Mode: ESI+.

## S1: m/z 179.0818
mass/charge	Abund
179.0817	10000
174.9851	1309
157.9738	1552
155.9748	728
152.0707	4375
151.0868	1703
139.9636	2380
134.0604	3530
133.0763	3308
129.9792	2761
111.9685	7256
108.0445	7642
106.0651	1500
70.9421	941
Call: Neutral losses: HCN to 152.0707, CO to 151.0868, CH3NO to 134.0604, CH2O2 to 133.0763. Best ion formula, uncertain: C9H11N2O2+. Confidence 0.65. Observed at 95 s.

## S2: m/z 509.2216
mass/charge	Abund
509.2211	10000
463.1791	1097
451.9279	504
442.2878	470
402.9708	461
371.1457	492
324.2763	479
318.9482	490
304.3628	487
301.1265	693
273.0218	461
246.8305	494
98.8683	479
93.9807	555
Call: Neutral losses: C2H6O to 463.1791. Best ion formula, uncertain: C20H38NaO13+. Another ion of the same compound would help confirm this. Observed at 110 s.

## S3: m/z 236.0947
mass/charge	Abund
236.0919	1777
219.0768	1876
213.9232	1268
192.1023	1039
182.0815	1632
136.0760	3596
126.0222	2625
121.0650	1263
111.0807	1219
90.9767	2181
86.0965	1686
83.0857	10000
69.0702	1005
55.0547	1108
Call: Likely formula C9H17NO4S ([M+H]+, ion C9H18NO4S+). This scan alone may not settle the call. Confidence 0.83. Observed at 124 s.
Structure candidates for C9H17NO4S [M+H]+, most likely first: 2-(cyclohexanecarbonylamino)ethanesulfonic acid, O=C(NCCS(=O)(=O)O)C1CCCCC1 (in silico) (13%); none of these (87%)

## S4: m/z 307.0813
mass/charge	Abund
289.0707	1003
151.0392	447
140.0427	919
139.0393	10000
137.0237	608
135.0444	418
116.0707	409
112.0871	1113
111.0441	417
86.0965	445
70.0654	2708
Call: Neutral losses: H2O to 289.0707. Small ions: 139.0393 C7H7O3+, 112.0871 C5H10N3+, 70.0654 C4H8N+. Possible markers: 70.0654 (proline immonium). Observed at 125 s.

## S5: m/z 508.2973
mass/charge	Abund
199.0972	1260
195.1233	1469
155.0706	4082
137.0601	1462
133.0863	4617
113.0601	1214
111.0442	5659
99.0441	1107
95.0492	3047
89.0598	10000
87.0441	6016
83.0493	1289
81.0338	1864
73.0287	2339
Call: Small ions: 155.0706 C8H11O3+, 133.0863 C6H13O3+, 111.0442 C6H7O2+, 89.0598 C4H9O2+, 87.0441 C4H7O2+. Possible markers: 133.0863 (polyethylene glycol unit), 89.0598 (polyethylene glycol unit). Observed at 126 s.

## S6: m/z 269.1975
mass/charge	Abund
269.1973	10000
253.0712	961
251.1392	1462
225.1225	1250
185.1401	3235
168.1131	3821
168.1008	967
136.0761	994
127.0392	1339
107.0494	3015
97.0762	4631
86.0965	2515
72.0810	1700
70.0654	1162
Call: Small ions: 168.1131 C8H14N3O+, 97.0762 C5H9N2+, 86.0965 C5H12N+, 72.0810 C4H10N+, 70.0654 C4H8N+. Possible markers: 86.0965 (leucine or isoleucine immonium), 70.0654 (proline immonium). Formula candidates: C13H25N4O2+ (score 0.17, explains 70%). Observed at 127 s.

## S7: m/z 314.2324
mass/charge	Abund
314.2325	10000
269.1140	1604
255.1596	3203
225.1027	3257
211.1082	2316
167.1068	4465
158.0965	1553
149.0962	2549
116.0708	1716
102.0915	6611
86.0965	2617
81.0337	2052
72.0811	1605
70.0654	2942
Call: Neutral losses: C3H9N to 255.1596. Best ion formula, uncertain: C17H32NO4+. Confidence 0.53. Observed at 130 s.

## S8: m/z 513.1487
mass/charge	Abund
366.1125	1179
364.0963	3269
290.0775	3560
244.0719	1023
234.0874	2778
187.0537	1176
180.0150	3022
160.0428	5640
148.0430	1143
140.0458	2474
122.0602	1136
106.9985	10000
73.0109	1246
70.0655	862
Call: Small ions: 140.0458 C5H6N3O2+, 122.0602 C7H8NO+, 70.0655 C4H8N+. Observed at 133 s.

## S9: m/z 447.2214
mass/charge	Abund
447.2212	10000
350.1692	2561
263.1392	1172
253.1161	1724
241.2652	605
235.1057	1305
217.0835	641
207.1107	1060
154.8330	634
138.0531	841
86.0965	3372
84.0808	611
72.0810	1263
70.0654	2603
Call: Best ion formula, uncertain: C20H32N4NaO6+. Confidence 0.74. Observed at 136 s.

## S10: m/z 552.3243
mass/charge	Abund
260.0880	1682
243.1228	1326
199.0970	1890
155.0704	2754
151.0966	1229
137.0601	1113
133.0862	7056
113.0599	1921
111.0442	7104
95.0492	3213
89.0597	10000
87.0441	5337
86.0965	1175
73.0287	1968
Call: Small ions: 133.0862 C6H13O3+, 111.0442 C6H7O2+, 95.0492 C6H7O+, 89.0597 C4H9O2+, 87.0441 C4H7O2+. Possible markers: 133.0862 (polyethylene glycol unit), 89.0597 (polyethylene glycol unit). Observed at 136 s.

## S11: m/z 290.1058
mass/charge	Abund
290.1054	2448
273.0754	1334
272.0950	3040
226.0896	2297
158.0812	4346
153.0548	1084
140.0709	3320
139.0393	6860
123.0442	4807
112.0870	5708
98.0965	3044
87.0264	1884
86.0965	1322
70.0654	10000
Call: Neutral losses: H2O to 272.0950, CH2O2 + H2O to 226.0896, C8H13NO5 to 87.0264. Best ion formula, uncertain: C12H20NO5S+. Confidence 0.68. Observed at 138 s.

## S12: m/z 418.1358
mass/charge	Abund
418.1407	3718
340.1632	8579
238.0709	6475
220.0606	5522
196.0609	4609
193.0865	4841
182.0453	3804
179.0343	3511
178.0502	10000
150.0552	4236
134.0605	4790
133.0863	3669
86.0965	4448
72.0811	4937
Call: Likely formula C17H23NO11 ([M+H]+, ion C17H24NO11+). Confidence 0.89. Observed at 139 s.
Structure candidates for C17H23NO11 [M+H]+, most likely first: CC(=O)NC1C(O)C=C(C(=O)O)OC1C(OC(C)=O)C(COC(C)=O)OC(C)=O (11%); none of these (89%)

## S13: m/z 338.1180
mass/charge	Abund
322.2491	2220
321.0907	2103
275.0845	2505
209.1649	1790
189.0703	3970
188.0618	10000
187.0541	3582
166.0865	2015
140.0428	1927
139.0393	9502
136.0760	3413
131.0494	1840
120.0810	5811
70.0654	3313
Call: Neutral losses: NH3 to 321.0907. Small ions: 166.0865 C9H12NO2+, 139.0393 C7H7O3+, 136.0760 C8H10NO+, 120.0810 C8H10N+, 70.0654 C4H8N+. Possible markers: 136.0760 (tyrosine immonium), 120.0810 (phenylalanine immonium), 70.0654 (proline immonium). Formula candidates: C15H20N3O4S+ (score 0.33, explains 78%); C20H17FNO3+ (score 0.09, explains 71%). Observed at 141 s.

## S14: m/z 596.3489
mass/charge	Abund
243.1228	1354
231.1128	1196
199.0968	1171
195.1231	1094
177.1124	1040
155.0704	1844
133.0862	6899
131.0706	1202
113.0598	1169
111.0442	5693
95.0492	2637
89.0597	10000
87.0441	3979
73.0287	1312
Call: Small ions: 133.0862 C6H13O3+, 111.0442 C6H7O2+, 95.0492 C6H7O+, 89.0597 C4H9O2+, 87.0441 C4H7O2+. Possible markers: 133.0862 (polyethylene glycol unit), 89.0597 (polyethylene glycol unit). Observed at 142 s.

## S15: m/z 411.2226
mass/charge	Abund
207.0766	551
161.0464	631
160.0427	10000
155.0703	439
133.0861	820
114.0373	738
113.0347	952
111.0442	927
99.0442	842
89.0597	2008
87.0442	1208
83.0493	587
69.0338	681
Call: Ion formula C18H35O10+; adduct and structure open. Another ion of the same compound would help confirm this. Much of the strong signal is not assigned to this ion. Observed at 143 s.

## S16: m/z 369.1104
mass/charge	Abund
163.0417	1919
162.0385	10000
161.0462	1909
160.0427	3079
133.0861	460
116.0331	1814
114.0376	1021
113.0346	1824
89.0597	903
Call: Small ions: 113.0346 C4H5N2O2+, 89.0597 C4H9O2+. Observed at 143 s.

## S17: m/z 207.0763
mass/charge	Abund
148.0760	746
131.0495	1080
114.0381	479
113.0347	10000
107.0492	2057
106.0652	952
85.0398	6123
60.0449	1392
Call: Best ion formula, uncertain: C10H11N2O3+. Confidence 0.73. Observed at 143 s.

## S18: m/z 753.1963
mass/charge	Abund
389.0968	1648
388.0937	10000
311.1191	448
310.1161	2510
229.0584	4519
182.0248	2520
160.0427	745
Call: Likely formula C16H19N3O5S ([2M+Na]+, ion C32H38N6NaO10S2+). Another ion of the same compound would help confirm this. Confidence 0.71. Observed at 144 s.

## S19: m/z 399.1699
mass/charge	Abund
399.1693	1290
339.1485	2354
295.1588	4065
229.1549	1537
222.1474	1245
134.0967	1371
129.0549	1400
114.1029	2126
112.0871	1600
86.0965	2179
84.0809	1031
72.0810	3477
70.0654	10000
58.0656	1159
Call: Neutral losses: C2H4O2 to 339.1485. Small ions: 114.1029 C5H12N3+, 112.0871 C5H10N3+, 86.0965 C5H12N+, 72.0810 C4H10N+, 70.0654 C4H8N+. Possible markers: 86.0965 (leucine or isoleucine immonium), 70.0654 (proline immonium). Formula candidates: C17H27N4O5S+ (score 0.38, explains 100%). Observed at 144 s.

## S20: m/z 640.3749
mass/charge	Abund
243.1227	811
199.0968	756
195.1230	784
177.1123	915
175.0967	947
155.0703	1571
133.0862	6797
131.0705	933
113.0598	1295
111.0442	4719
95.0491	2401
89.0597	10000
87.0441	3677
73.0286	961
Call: Small ions: 133.0862 C6H13O3+, 111.0442 C6H7O2+, 95.0491 C6H7O+, 89.0597 C4H9O2+, 87.0441 C4H7O2+. Possible markers: 133.0862 (polyethylene glycol unit), 89.0597 (polyethylene glycol unit). Observed at 147 s.

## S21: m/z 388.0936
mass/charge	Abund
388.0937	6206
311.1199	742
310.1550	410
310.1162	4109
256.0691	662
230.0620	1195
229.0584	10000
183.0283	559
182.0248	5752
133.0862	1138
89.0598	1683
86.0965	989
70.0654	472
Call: [M+Na]+ of C16H19N3O5S; a weak lead is Amoxicillin, CC1(C)SC2C(NC(=O)C(N)c3ccc(O)cc3)C(=O)N2C1C(=O)O or something close to it. Confidence 0.58. Observed at 151 s.
Structure candidates for C16H19N3O5S [M+Na]+, most likely first: amoxicillin diketopiperazine, CC1(C)SC(C2NC(=O)C(c3ccc(O)cc3)NC2=O)NC1C(=O)O (6%); Amoxicillin, CC1(C)SC2C(NC(=O)C(N)c3ccc(O)cc3)C(=O)N2C1C(=O)O (4%); none of these (90%)

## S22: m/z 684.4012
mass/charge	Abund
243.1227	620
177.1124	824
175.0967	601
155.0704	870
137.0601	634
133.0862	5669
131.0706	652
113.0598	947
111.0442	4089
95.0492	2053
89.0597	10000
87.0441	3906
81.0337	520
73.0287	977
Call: Small ions: 133.0862 C6H13O3+, 111.0442 C6H7O2+, 95.0492 C6H7O+, 89.0597 C4H9O2+, 87.0441 C4H7O2+. Possible markers: 133.0862 (polyethylene glycol unit), 89.0597 (polyethylene glycol unit). Observed at 152 s.

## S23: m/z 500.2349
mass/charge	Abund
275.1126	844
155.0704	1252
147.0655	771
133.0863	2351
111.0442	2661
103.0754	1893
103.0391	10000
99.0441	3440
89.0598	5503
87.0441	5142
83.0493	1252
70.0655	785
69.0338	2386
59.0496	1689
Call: Small ions: 111.0442 C6H7O2+, 103.0391 C4H7O3+, 99.0441 C5H7O2+, 89.0598 C4H9O2+, 87.0441 C4H7O2+. Possible markers: 89.0598 (polyethylene glycol unit). Formula candidates: C20H38NO13+ (score 0.42, explains 100%). Observed at 154 s.

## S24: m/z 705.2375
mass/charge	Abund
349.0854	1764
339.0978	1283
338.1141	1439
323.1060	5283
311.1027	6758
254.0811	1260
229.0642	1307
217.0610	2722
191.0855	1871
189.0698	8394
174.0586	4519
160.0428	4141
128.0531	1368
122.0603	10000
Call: [M+H]+ of C31H40N6O9S2; a weak lead is CC1(C)SC(CNC(=O)C(NC(=O)C(NC(=O)C(N)c2ccc(O)cc2)C2NC(C(=O)O)C(C)(C)S2)c2ccc(O)cc2)NC1C(=O)O or something close to it. Likely class: Carboxylic acids and derivatives. Confidence 0.51. Observed at 154 s.
Structure candidates for C31H40N6O9S2 [M+H]+, most likely first: CC1(C)SC(CNC(=O)C(NC(=O)C(NC(=O)C(N)c2ccc(O)cc2)C2NC(C(=O)O)C(C)(C)S2)c2ccc(O)cc2)NC1C(=O)O (38%); none of these (62%)

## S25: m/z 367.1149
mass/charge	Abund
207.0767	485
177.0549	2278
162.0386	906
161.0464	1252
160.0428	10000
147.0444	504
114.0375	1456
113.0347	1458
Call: Small ions: 113.0347 C4H5N2O2+. Formula candidates: C17H23N2O3S2+ (score 0.12, explains 79%). Observed at 154 s.

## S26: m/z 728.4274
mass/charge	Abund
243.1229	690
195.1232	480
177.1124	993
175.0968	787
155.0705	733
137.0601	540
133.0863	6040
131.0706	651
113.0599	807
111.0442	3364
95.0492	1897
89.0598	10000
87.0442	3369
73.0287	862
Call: Small ions: 133.0863 C6H13O3+, 111.0442 C6H7O2+, 95.0492 C6H7O+, 89.0598 C4H9O2+, 87.0442 C4H7O2+. Possible markers: 133.0863 (polyethylene glycol unit), 89.0598 (polyethylene glycol unit). Observed at 155 s.

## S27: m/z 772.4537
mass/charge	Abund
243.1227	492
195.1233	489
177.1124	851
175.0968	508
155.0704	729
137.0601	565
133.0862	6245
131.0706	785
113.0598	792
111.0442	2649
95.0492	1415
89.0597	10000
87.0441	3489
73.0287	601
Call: Small ions: 133.0862 C6H13O3+, 111.0442 C6H7O2+, 95.0492 C6H7O+, 89.0597 C4H9O2+, 87.0441 C4H7O2+. Possible markers: 133.0862 (polyethylene glycol unit), 89.0597 (polyethylene glycol unit). Observed at 158 s.

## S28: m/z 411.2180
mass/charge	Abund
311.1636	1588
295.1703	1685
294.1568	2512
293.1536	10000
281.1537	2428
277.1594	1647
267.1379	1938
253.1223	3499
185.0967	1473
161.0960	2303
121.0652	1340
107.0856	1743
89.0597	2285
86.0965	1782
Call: Small ions: 161.0960 C11H13O+, 121.0652 C8H9O+, 107.0856 C8H11+, 89.0597 C4H9O2+, 86.0965 C5H12N+. Possible markers: 89.0597 (polyethylene glycol unit), 86.0965 (leucine or isoleucine immonium). Observed at 159 s.

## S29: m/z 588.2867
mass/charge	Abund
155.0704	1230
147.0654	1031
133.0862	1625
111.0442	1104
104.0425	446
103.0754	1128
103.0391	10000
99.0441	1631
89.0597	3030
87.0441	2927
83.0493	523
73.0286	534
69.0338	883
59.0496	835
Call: Best ion formula, uncertain: C24H46NO15+. Another ion of the same compound would help confirm this. Confidence 0.71. Observed at 164 s.
